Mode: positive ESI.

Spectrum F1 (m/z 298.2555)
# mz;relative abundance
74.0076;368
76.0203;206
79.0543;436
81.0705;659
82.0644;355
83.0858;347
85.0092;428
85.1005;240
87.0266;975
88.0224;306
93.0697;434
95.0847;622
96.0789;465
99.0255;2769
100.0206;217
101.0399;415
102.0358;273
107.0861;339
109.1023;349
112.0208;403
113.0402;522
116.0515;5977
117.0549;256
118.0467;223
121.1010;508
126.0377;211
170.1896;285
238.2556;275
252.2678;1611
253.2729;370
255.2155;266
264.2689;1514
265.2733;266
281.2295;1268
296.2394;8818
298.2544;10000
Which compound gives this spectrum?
By mass alone: 95.0847 C7H11+. Ranked ion formulas (unconfirmed): C18H36NS+, score 0.30. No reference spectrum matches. It comes off at 10.2 min.

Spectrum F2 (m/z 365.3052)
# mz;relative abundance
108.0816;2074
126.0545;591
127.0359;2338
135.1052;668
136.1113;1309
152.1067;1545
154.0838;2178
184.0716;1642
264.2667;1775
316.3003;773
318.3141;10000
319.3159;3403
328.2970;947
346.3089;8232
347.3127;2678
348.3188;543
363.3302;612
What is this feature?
By mass alone: 152.1067 C9H14NO+, 136.1113 C9H14N+, 126.0545 C6H8NO2+. No formula scored well. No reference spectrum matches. It comes off at 10.2 min.

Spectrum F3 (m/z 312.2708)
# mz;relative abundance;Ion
73.0112;132;C3H5S+
81.0706;85;
82.0653;105;C5H8N+
83.0854;85;C6H11+
85.0092;55;C4H5S+
87.0261;217;C4H7S+
88.0217;516;C3H6NS+
90.0372;58;C3H8NS+
93.0706;51;
95.0857;173;C7H11+
96.0807;97;C6H10N+
97.1007;123;C7H13+
99.0258;267;C5H7S+
101.0412;208;C5H9S+
102.0367;244;C4H8NS+
109.1007;80;C8H13+
113.0410;81;C6H9S+
116.0527;109;C5H10NS+
127.0568;73;C7H11S+
238.2518;412;C16H32N+
240.2670;651;C16H34N+
241.2690;71;
255.2118;216;C16H31S+
266.2829;326;C18H36N+
267.2851;53;
278.2823;1284;C19H36N+
279.2878;199;
295.2441;919;C19H35S+
296.2488;169;
297.2440;75;
310.2559;74;
312.2707;10000;precursor
Identity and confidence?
Best ion formula, uncertain: C19H38NS+. (p = 0.54). It comes off at 10.2 min.
Candidates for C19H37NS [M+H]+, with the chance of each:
  4-methyl-2-pentadecyl-2,5-dihydro-1,3-thiazole, CCCCCCCCCCCCCCCC1N=C(C)CS1 47%
  other 53%

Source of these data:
Source given for the study: food metagenome
Mass spectrometer: maXis
Extract: ethanol-water
Method: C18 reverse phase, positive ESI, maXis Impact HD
Material: food
Project: GFOP - Food - Plate1-26;28
Accession: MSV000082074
